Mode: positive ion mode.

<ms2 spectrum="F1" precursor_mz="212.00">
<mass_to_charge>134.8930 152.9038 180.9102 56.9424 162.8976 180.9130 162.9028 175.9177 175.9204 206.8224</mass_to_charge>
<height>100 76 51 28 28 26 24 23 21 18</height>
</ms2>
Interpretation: Reads as inorganic or metal-containing ion. (p = 0.80). Retention 1396 s.

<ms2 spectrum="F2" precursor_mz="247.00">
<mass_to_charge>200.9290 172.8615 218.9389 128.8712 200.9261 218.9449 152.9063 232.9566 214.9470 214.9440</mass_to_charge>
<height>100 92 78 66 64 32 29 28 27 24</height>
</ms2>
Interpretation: Reads as inorganic or metal-containing ion. (p = 0.80). Retention 1396 s.

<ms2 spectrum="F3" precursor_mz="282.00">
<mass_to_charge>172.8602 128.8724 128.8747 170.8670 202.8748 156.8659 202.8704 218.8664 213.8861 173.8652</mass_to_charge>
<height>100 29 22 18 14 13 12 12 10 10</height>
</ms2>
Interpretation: Reads as inorganic or metal-containing ion. (p = 0.80). Retention 1396 s.

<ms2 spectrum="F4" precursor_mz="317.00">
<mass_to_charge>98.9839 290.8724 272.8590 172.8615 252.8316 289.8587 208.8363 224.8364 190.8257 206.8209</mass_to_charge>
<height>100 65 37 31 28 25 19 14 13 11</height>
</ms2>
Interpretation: Reads as inorganic or metal-containing ion. (p = 0.80). Retention 1396 s.

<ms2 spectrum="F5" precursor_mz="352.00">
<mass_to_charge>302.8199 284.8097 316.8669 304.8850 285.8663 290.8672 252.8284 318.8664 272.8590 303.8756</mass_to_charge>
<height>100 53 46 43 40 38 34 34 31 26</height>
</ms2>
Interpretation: Reads as inorganic or metal-containing ion. (p = 0.80). Retention 1396 s.

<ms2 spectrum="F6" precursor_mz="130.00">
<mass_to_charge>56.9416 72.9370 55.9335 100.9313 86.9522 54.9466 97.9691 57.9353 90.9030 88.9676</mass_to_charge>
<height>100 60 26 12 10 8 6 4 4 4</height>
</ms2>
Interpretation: Reads as inorganic or metal-containing ion. (p = 0.80). Retention 1396 s.

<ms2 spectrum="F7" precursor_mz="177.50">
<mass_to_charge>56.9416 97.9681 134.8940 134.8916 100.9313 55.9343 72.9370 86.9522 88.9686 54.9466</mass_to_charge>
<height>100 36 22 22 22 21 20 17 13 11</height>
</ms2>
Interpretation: Reads as inorganic or metal-containing ion. (p = 0.80). Retention 1396 s.

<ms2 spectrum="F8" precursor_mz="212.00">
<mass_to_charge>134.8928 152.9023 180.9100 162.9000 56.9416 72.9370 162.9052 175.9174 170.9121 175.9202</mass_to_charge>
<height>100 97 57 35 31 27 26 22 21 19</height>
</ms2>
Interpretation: Reads as inorganic or metal-containing ion. (p = 0.80). Retention 1396 s.

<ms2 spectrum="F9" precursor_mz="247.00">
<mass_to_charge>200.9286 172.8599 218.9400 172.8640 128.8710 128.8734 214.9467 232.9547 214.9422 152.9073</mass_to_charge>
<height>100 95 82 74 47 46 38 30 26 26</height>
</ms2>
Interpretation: Reads as inorganic or metal-containing ion. (p = 0.80). Retention 1396 s.

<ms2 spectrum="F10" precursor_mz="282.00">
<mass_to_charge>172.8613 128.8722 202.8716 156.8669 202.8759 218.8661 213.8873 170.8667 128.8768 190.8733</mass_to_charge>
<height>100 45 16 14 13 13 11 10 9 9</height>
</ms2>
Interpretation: Reads as inorganic or metal-containing ion. (p = 0.80). Retention 1396 s.

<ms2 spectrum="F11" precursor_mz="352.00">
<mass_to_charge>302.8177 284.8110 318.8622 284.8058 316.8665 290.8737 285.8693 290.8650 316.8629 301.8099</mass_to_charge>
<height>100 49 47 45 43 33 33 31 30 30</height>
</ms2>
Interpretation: Reads as inorganic or metal-containing ion. (p = 0.80). Retention 1397 s.

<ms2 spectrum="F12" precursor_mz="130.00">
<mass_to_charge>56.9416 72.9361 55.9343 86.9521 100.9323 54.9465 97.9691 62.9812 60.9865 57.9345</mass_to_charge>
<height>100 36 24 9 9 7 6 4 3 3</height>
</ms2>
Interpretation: Reads as inorganic or metal-containing ion. (p = 0.80). Retention 1397 s.

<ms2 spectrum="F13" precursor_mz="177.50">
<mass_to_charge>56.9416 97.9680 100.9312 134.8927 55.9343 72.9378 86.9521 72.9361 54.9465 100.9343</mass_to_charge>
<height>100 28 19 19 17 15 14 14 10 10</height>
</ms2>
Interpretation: Reads as inorganic or metal-containing ion. (p = 0.80). Retention 1397 s.

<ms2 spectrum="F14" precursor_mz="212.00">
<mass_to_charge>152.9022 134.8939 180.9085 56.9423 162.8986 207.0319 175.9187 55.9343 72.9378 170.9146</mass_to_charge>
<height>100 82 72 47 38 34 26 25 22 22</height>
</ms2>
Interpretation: Reads as inorganic or metal-containing ion. (p = 0.80). Retention 1397 s.

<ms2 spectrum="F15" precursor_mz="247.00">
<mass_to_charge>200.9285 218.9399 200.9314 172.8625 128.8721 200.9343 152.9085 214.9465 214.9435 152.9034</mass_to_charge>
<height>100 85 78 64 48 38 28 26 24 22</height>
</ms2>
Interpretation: Reads as inorganic or metal-containing ion. (p = 0.80). Retention 1397 s.

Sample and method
Method: in-house method, reversed-phase LC-HRMS
Run type: blank
Repository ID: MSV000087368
